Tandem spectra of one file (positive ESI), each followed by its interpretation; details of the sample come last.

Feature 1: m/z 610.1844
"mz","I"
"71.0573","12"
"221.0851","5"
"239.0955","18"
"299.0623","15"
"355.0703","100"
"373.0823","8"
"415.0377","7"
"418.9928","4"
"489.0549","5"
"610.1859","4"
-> Reads as siloxane background ion. (p = 0.95). Retention time: 22.3 min.

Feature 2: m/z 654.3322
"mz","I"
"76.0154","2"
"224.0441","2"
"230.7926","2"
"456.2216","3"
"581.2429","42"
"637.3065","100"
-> [M+NH4]+ of C33H50O8P2; best candidate, uncertain: CC(C)(C)c1ccc(OP2(=O)OCC3(CO2)COP(=O)(Oc2ccc(C(C)(C)C)cc2C(C)(C)C)OC3)c(C(C)(C)C)c1. A better scan would help confirm this. (p = 0.57). Retention time: 22.3 min.
Structure candidates for C33H50O8P2 [M+NH4]+, most likely first: CC(C)(C)c1ccc(OP2(=O)OCC3(CO2)COP(=O)(Oc2ccc(C(C)(C)C)cc2C(C)(C)C)OC3)c(C(C)(C)C)c1 0.57; none of these 0.43
Peak assignments: 637.3065 C33H51O8P2+ (loss of NH3); 581.2429 C29H43O8P2+ (loss of C4H11N)

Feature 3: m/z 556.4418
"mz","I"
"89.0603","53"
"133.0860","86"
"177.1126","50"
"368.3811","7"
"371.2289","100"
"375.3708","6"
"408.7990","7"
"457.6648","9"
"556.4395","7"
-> [M+NH4]+ of C28H58O9; probably Octaethylene glycol monododecyl ether, CCCCCCCCCCCCOCCOCCOCCOCCOCCOCCOCCOCCO or a near isomer. (p = 0.74). Retention time: 22.3 min.
Structure candidates for C28H58O9 [M+NH4]+, most likely first: Octaethylene glycol monododecyl ether, CCCCCCCCCCCCOCCOCCOCCOCCOCCOCCOCCOCCO 0.74; none of these 0.26
Peak assignments: 556.4395 C28H62NO9+ (precursor); 371.2289 C16H35O9+; 177.1126 C8H17O4+; 133.0860 C6H13O3+; 89.0603 C4H9O2+

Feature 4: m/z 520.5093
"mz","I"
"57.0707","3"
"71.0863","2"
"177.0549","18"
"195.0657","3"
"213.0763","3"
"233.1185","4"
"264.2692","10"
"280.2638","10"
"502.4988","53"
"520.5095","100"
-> C34H66NO2+; most likely C34H67NO3 as [M+H-H2O]+. No structure assigned. (p = 0.71). Retention time: 22.4 min.
Peak assignments: 520.5095 C34H66NO2+ (precursor); 502.4988 C34H64NO+ (loss of H2O); 280.2638 C18H34NO+; 264.2692 C18H34N+; 71.0863 C5H11+; 57.0707 C4H9+

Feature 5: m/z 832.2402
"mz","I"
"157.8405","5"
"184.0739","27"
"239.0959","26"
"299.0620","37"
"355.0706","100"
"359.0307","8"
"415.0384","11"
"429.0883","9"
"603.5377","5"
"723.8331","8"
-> Reads as siloxane background ion. (p = 0.95). Retention time: 22.4 min.

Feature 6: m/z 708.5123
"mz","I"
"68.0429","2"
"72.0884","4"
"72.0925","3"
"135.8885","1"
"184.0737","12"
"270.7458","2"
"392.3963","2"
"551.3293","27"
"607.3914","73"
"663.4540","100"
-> Losses from the precursor: C2H7N to 663.4540. Candidate ion formulas, none certain: C44H71NO4P+ (77% of fragment height). Retention time: 22.4 min.

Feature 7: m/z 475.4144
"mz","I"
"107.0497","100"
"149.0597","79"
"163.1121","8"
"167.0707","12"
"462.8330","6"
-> [M+H]+ of C31H54O3; probably octadecyl 3-(3-tert-butyl-4-hydroxyphenyl)propanoate, CCCCCCCCCCCCCCCCCCOC(=O)CCc1ccc(O)c(C(C)(C)C)c1 or a near isomer. (p = 0.71). Retention time: 22.4 min.
Structure candidates for C31H54O3 [M+H]+, most likely first: octadecyl 3-(3-tert-butyl-4-hydroxyphenyl)propanoate, CCCCCCCCCCCCCCCCCCOC(=O)CCc1ccc(O)c(C(C)(C)C)c1 0.71; tetradecyl 3-(3,5-ditert-butyl-4-hydroxyphenyl)propanoate, CCCCCCCCCCCCCCOC(=O)CCc1cc(C(C)(C)C)c(O)c(C(C)(C)C)c1 0.04; none of these 0.25
Peak assignments: 167.0707 C9H11O3+; 163.1121 C11H15O+; 149.0597 C9H9O2+; 107.0497 C7H7O+

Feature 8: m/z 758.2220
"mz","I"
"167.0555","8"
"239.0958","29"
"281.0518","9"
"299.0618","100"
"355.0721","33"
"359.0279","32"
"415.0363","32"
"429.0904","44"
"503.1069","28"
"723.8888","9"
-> Reads as siloxane background ion. (p = 0.95). Retention time: 22.4 min.

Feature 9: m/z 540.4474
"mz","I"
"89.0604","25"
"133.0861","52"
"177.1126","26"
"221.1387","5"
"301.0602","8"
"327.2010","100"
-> [M+NH4]+ of C28H58O8; a weak lead is CCCCCCCCCCCCCCOCCOCCOCCOCCOCCOCCOCCO or something close to it. (p = 0.59). Retention time: 22.4 min.
Structure candidates for C28H58O8 [M+NH4]+, most likely first: CCCCCCCCCCCCCCOCCOCCOCCOCCOCCOCCOCCO 0.59; none of these 0.41
Peak assignments: 327.2010 C14H31O8+

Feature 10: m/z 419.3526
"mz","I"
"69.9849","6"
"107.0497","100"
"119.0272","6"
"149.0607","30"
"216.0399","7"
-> Tentative composition C27H47O3+. (p = 0.88). Retention time: 22.4 min.
Structure candidates for C27H46O3 [M+H]+, most likely first: octadecyl 3-(4-hydroxyphenyl)propanoate, CCCCCCCCCCCCCCCCCCOC(=O)CCc1ccc(O)cc1 0.27; 21-(4-hydroxyphenyl)henicosanoic acid, O=C(O)CCCCCCCCCCCCCCCCCCCCc1ccc(O)cc1 0.08; 3-(4-hydroxyphenyl)propyl octadecanoate, CCCCCCCCCCCCCCCCCC(=O)OCCCc1ccc(O)cc1 0.07; methyl 2-(4-octadecoxyphenyl)acetate, CCCCCCCCCCCCCCCCCCOc1ccc(CC(=O)OC)cc1 0.04; CCCCCCCCCCCCCCCC(=O)OCc1ccc(OC(C)(C)C)cc1 (in silico) 0.03; none of these 0.51
Peak assignments: 149.0607 C9H9O2+; 107.0497 C7H7O+

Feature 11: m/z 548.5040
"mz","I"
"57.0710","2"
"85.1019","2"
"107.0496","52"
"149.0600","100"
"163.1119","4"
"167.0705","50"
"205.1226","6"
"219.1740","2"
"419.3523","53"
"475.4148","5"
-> [M+NH4]+ of C35H62O3; probably Irganox 1076, CCCCCCCCCCCCCCCCCCOC(=O)CCc1cc(C(C)(C)C)c(O)c(C(C)(C)C)c1 or a near isomer. (p = 0.73). Retention time: 22.4 min.
Structure candidates for C35H62O3 [M+NH4]+, most likely first: Irganox 1076, CCCCCCCCCCCCCCCCCCOC(=O)CCc1cc(C(C)(C)C)c(O)c(C(C)(C)C)c1 0.73; octadecyl 3-(2,3-ditert-butyl-4-hydroxyphenyl)propanoate, CCCCCCCCCCCCCCCCCCOC(=O)CCc1ccc(O)c(C(C)(C)C)c1C(C)(C)C 0.05; none of these 0.22
Peak assignments: 475.4148 C31H55O3+ (loss of C4H11N); 419.3523 C27H47O3+; 205.1226 C13H17O2+; 167.0705 C9H11O3+; 163.1119 C11H15O+; 149.0600 C9H9O2+; 107.0496 C7H7O+

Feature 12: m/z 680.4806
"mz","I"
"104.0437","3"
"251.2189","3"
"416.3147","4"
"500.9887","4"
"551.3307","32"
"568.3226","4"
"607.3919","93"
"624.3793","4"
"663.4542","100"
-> [M+NH4]+ of C42H63O4P; best candidate, uncertain: Tris(2,4-di-tert-butylphenyl)phosphate, CC(C)(C)c1ccc(OP(=O)(Oc2ccc(C(C)(C)C)cc2C(C)(C)C)Oc2ccc(C(C)(C)C)cc2C(C)(C)C)c(C(C)(C)C)c1. A better scan would help confirm this. (p = 0.68). Retention time: 22.5 min.
Structure candidates for C42H63O4P [M+NH4]+, most likely first: Tris(2,4-di-tert-butylphenyl)phosphate, CC(C)(C)c1ccc(OP(=O)(Oc2ccc(C(C)(C)C)cc2C(C)(C)C)Oc2ccc(C(C)(C)C)cc2C(C)(C)C)c(C(C)(C)C)c1 0.68; none of these 0.32
Peak assignments: 663.4542 C42H64O4P+ (loss of NH3); 607.3919 C38H56O4P+ (loss of C4H11N); 551.3307 C34H48O4P+

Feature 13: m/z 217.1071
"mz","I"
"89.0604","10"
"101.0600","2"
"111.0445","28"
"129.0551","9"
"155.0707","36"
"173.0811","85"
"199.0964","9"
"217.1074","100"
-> Composition C10H17O5+; not identified further. A better scan would help confirm this. (p = 0.97). Retention time: 22.5 min.
Peak assignments: 217.1074 C10H17O5+ (precursor); 199.0964 C10H15O4+ (loss of H2O); 173.0811 C8H13O4+ (loss of C2H4O); 155.0707 C8H11O3+ (loss of C2H6O2); 129.0551 C6H9O3+ (loss of C4H8O2); 111.0445 C6H7O2+; 89.0604 C4H9O2+

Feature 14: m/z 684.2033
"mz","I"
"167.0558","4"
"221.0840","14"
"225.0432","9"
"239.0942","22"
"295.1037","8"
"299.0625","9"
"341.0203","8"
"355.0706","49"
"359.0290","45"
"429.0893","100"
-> Reads as siloxane background ion. (p = 0.95). Retention time: 22.5 min.

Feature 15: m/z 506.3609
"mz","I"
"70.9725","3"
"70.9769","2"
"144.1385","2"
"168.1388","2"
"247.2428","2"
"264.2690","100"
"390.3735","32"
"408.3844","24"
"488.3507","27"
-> Likely the lipid CerP 26:1;O2 (C26H52NO6P, [M+H]+). (p = 0.79). Retention time: 22.5 min.
Peak assignments: 488.3507 C26H51NO5P+ (loss of H2O); 408.3844 C26H50NO2+ (loss of H3PO4); 264.2690 C18H34N+

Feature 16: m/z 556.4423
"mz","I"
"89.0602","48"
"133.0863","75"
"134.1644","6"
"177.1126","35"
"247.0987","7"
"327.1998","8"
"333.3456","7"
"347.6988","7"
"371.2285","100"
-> [M+NH4]+ of C28H58O9; probably Octaethylene glycol monododecyl ether, CCCCCCCCCCCCOCCOCCOCCOCCOCCOCCOCCOCCO or a near isomer. Class: Organooxygen compounds. (p = 0.74). Retention time: 22.5 min.
Structure candidates for C28H58O9 [M+NH4]+, most likely first: Octaethylene glycol monododecyl ether, CCCCCCCCCCCCOCCOCCOCCOCCOCCOCCOCCOCCO 0.74; none of these 0.26
Peak assignments: 371.2285 C16H35O9+; 177.1126 C8H17O4+; 133.0863 C6H13O3+; 89.0602 C4H9O2+

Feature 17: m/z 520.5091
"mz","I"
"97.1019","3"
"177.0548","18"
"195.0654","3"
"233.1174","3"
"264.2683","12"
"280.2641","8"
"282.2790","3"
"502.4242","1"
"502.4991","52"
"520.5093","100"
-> C34H66NO2+; most likely C34H67NO3 as [M+H-H2O]+. No structure assigned. (p = 0.72). Retention time: 22.5 min.
Peak assignments: 520.5093 C34H66NO2+ (precursor); 502.4991 C34H64NO+ (loss of H2O); 282.2790 C18H36NO+; 280.2641 C18H34NO+; 264.2683 C18H34N+; 97.1019 C7H13+

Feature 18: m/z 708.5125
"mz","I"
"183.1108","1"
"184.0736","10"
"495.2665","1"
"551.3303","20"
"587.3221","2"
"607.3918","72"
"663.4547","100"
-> Losses from the precursor: C2H7N to 663.4547. Candidate ion formulas, none certain: C44H71NO4P+ (92% of fragment height). Retention time: 22.6 min.

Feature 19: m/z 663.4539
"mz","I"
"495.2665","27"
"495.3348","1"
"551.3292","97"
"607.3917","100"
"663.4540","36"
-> [M+H]+ of C42H63O4P, probably Tris(2,4-di-tert-butylphenyl)phosphate, CC(C)(C)c1ccc(OP(=O)(Oc2ccc(C(C)(C)C)cc2C(C)(C)C)Oc2ccc(C(C)(C)C)cc2C(C)(C)C)c(C(C)(C)C)c1. Class: Organic phosphoric acids and derivatives. (p = 0.78). Retention time: 22.6 min.
Structure candidates for C42H63O4P [M+H]+, most likely first: Tris(2,4-di-tert-butylphenyl)phosphate, CC(C)(C)c1ccc(OP(=O)(Oc2ccc(C(C)(C)C)cc2C(C)(C)C)Oc2ccc(C(C)(C)C)cc2C(C)(C)C)c(C(C)(C)C)c1 0.78; none of these 0.22
Peak assignments: 663.4540 C42H64O4P+ (precursor); 607.3917 C38H56O4P+ (loss of C4H8); 551.3292 C34H48O4P+; 495.2665 C30H40O4P+

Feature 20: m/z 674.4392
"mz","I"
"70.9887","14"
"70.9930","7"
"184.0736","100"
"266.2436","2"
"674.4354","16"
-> Tentative composition C35H65NO9P+. (p = 0.81). Retention time: 22.6 min.

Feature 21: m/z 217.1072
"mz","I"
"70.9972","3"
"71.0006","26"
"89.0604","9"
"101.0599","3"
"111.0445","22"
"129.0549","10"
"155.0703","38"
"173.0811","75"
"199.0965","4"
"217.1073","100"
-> [M+H]+ of C10H16O5; best candidate, uncertain: Lactone G (AA-DEG), O=C1CCCCC(=O)OCCOCCO1. A better scan would help confirm this. (p = 0.58). Retention time: 22.7 min.
Structure candidates for C10H16O5 [M+H]+, most likely first: Lactone G (AA-DEG), O=C1CCCCC(=O)OCCOCCO1 0.58; none of these 0.42
Peak assignments: 217.1073 C10H17O5+ (precursor); 199.0965 C10H15O4+ (loss of H2O); 173.0811 C8H13O4+ (loss of C2H4O); 155.0703 C8H11O3+ (loss of C2H6O2); 129.0549 C6H9O3+ (loss of C4H8O2); 111.0445 C6H7O2+; 89.0604 C4H9O2+

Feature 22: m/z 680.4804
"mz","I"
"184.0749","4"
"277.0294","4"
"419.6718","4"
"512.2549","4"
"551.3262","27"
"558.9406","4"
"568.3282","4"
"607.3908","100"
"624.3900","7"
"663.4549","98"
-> [M+NH4]+ of C42H63O4P; best candidate, uncertain: Tris(2,4-di-tert-butylphenyl)phosphate, CC(C)(C)c1ccc(OP(=O)(Oc2ccc(C(C)(C)C)cc2C(C)(C)C)Oc2ccc(C(C)(C)C)cc2C(C)(C)C)c(C(C)(C)C)c1. A better scan would help confirm this. (p = 0.69). Retention time: 22.7 min.
Structure candidates for C42H63O4P [M+NH4]+, most likely first: Tris(2,4-di-tert-butylphenyl)phosphate, CC(C)(C)c1ccc(OP(=O)(Oc2ccc(C(C)(C)C)cc2C(C)(C)C)Oc2ccc(C(C)(C)C)cc2C(C)(C)C)c(C(C)(C)C)c1 0.69; none of these 0.31
Peak assignments: 663.4549 C42H64O4P+ (loss of NH3); 607.3908 C38H56O4P+ (loss of C4H11N)

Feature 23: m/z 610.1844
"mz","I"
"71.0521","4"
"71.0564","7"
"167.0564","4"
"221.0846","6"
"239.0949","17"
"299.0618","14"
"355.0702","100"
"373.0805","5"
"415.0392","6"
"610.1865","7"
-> Reads as siloxane background ion. (p = 0.95). Retention time: 22.7 min.

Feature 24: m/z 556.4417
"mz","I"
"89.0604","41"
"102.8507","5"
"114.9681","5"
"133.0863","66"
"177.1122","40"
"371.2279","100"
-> [M+NH4]+ of C28H58O9; probably Octaethylene glycol monododecyl ether, CCCCCCCCCCCCOCCOCCOCCOCCOCCOCCOCCOCCO or a near isomer. (p = 0.75). Retention time: 22.7 min.
Structure candidates for C28H58O9 [M+NH4]+, most likely first: Octaethylene glycol monododecyl ether, CCCCCCCCCCCCOCCOCCOCCOCCOCCOCCOCCOCCO 0.75; none of these 0.25
Peak assignments: 371.2279 C16H35O9+; 177.1122 C8H17O4+; 133.0863 C6H13O3+; 89.0604 C4H9O2+

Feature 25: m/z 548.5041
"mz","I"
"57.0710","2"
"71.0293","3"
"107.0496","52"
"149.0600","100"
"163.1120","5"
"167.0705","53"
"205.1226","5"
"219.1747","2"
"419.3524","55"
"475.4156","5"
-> [M+NH4]+ of C35H62O3; probably Irganox 1076, CCCCCCCCCCCCCCCCCCOC(=O)CCc1cc(C(C)(C)C)c(O)c(C(C)(C)C)c1 or a near isomer. Class: Fatty Acyls. (p = 0.73). Retention time: 22.7 min.
Structure candidates for C35H62O3 [M+NH4]+, most likely first: Irganox 1076, CCCCCCCCCCCCCCCCCCOC(=O)CCc1cc(C(C)(C)C)c(O)c(C(C)(C)C)c1 0.73; octadecyl 3-(2,3-ditert-butyl-4-hydroxyphenyl)propanoate, CCCCCCCCCCCCCCCCCCOC(=O)CCc1ccc(O)c(C(C)(C)C)c1C(C)(C)C 0.05; none of these 0.22
Peak assignments: 475.4156 C31H55O3+ (loss of C4H11N); 419.3524 C27H47O3+; 205.1226 C13H17O2+; 167.0705 C9H11O3+; 163.1120 C11H15O+; 149.0600 C9H9O2+; 107.0496 C7H7O+

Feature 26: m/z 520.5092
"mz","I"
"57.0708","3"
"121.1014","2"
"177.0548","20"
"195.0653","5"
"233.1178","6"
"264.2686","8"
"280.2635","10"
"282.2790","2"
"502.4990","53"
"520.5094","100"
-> C34H66NO2+; most likely C34H67NO3 as [M+H-H2O]+. No structure assigned. (p = 0.71). Retention time: 22.7 min.
Peak assignments: 520.5094 C34H66NO2+ (precursor); 502.4990 C34H64NO+ (loss of H2O); 280.2635 C18H34NO+; 264.2686 C18H34N+; 121.1014 C9H13+; 57.0708 C4H9+

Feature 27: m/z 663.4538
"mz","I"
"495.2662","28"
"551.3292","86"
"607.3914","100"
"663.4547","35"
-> [M+H]+ of C42H63O4P, probably Tris(2,4-di-tert-butylphenyl)phosphate, CC(C)(C)c1ccc(OP(=O)(Oc2ccc(C(C)(C)C)cc2C(C)(C)C)Oc2ccc(C(C)(C)C)cc2C(C)(C)C)c(C(C)(C)C)c1. Class: Organic phosphoric acids and derivatives. (p = 0.78). Retention time: 22.8 min.
Structure candidates for C42H63O4P [M+H]+, most likely first: Tris(2,4-di-tert-butylphenyl)phosphate, CC(C)(C)c1ccc(OP(=O)(Oc2ccc(C(C)(C)C)cc2C(C)(C)C)Oc2ccc(C(C)(C)C)cc2C(C)(C)C)c(C(C)(C)C)c1 0.78; none of these 0.22
Peak assignments: 663.4547 C42H64O4P+ (precursor); 607.3914 C38H56O4P+ (loss of C4H8); 551.3292 C34H48O4P+; 495.2662 C30H40O4P+

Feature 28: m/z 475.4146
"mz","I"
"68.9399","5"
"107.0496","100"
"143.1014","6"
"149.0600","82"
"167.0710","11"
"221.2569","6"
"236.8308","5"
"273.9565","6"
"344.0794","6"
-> [M+H]+ of C31H54O3; a weak lead is octadecyl 3-(3-tert-butyl-4-hydroxyphenyl)propanoate, CCCCCCCCCCCCCCCCCCOC(=O)CCc1ccc(O)c(C(C)(C)C)c1 or something close to it. (p = 0.69). Retention time: 22.8 min.
Structure candidates for C31H54O3 [M+H]+, most likely first: octadecyl 3-(3-tert-butyl-4-hydroxyphenyl)propanoate, CCCCCCCCCCCCCCCCCCOC(=O)CCc1ccc(O)c(C(C)(C)C)c1 0.69; tetradecyl 3-(3,5-ditert-butyl-4-hydroxyphenyl)propanoate, CCCCCCCCCCCCCCOC(=O)CCc1cc(C(C)(C)C)c(O)c(C(C)(C)C)c1 0.04; none of these 0.27
Peak assignments: 167.0710 C9H11O3+; 149.0600 C9H9O2+; 107.0496 C7H7O+

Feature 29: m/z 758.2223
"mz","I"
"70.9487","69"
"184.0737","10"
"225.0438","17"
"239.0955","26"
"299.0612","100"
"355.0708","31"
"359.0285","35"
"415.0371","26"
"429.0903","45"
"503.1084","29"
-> Reads as siloxane background ion. (p = 0.95). Retention time: 22.8 min.

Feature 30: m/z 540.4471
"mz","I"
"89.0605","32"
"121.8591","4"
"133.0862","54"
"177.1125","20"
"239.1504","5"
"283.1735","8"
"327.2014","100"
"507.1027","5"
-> [M+NH4]+ of C28H58O8; a weak lead is CCCCCCCCCCCCCCOCCOCCOCCOCCOCCOCCOCCO or something close to it. (p = 0.59). Retention time: 22.8 min.
Structure candidates for C28H58O8 [M+NH4]+, most likely first: CCCCCCCCCCCCCCOCCOCCOCCOCCOCCOCCOCCO 0.59; none of these 0.41
Peak assignments: 327.2014 C14H31O8+; 239.1504 C10H23O6+

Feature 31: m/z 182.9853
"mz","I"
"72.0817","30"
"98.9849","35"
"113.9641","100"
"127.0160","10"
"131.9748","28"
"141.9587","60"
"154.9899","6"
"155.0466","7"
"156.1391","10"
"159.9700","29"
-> Reads as iron adduct ion (FeC5H7N2O2+). (p = 0.82). Retention time: 22.8 min.

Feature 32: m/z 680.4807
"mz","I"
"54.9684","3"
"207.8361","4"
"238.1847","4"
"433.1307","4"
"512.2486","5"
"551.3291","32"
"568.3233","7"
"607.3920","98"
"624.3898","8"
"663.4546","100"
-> [M+NH4]+ of C42H63O4P; best candidate, uncertain: Tris(2,4-di-tert-butylphenyl)phosphate, CC(C)(C)c1ccc(OP(=O)(Oc2ccc(C(C)(C)C)cc2C(C)(C)C)Oc2ccc(C(C)(C)C)cc2C(C)(C)C)c(C(C)(C)C)c1. A better scan would help confirm this. (p = 0.67). Retention time: 22.8 min.
Structure candidates for C42H63O4P [M+NH4]+, most likely first: Tris(2,4-di-tert-butylphenyl)phosphate, CC(C)(C)c1ccc(OP(=O)(Oc2ccc(C(C)(C)C)cc2C(C)(C)C)Oc2ccc(C(C)(C)C)cc2C(C)(C)C)c(C(C)(C)C)c1 0.67; none of these 0.33
Peak assignments: 663.4546 C42H64O4P+ (loss of NH3); 607.3920 C38H56O4P+ (loss of C4H11N); 551.3291 C34H48O4P+

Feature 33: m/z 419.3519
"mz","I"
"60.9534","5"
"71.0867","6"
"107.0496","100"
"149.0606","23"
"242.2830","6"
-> C27H47O3+; most likely C27H46O3 as [M+H]+. No structure assigned. (p = 0.74). Retention time: 22.8 min.
Structure candidates for C27H46O3 [M+H]+, most likely first: octadecyl 3-(4-hydroxyphenyl)propanoate, CCCCCCCCCCCCCCCCCCOC(=O)CCc1ccc(O)cc1 0.35; 3-(4-hydroxyphenyl)propyl octadecanoate, CCCCCCCCCCCCCCCCCC(=O)OCCCc1ccc(O)cc1 0.14; 21-(4-hydroxyphenyl)henicosanoic acid, O=C(O)CCCCCCCCCCCCCCCCCCCCc1ccc(O)cc1 0.09; nonadecyl 2-(4-hydroxyphenyl)acetate, CCCCCCCCCCCCCCCCCCCOC(=O)Cc1ccc(O)cc1 0.07; 3-(4-octadecoxyphenyl)propanoic acid, CCCCCCCCCCCCCCCCCCOc1ccc(CCC(=O)O)cc1 0.06; none of these 0.29
Peak assignments: 149.0606 C9H9O2+; 107.0496 C7H7O+; 71.0867 C5H11+

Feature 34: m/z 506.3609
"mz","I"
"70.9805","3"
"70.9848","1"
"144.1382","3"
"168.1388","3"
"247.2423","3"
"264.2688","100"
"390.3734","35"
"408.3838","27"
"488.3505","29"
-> Likely the lipid CerP 26:1;O2 (C26H52NO6P, [M+H]+). (p = 0.79). Retention time: 22.9 min.
Peak assignments: 488.3505 C26H51NO5P+ (loss of H2O); 408.3838 C26H50NO2+ (loss of H3PO4); 264.2688 C18H34N+

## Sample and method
MS platform: Q Exactive
Preparation in this study: Mouse whole brain chloroform lipid extract diluted 3x; reverse phase LC, Q Exactive, positive electrospray, MS/MS with inclusion list at several collision energies.
Sample metadata: run type: standard; material: lipid standard mix
Study: MetaboLights MTBLS378 - GNPS FDR-controlled metabolite annotation for high-resolution imaging mass spectrometry imaging MS (LC-MS assay)
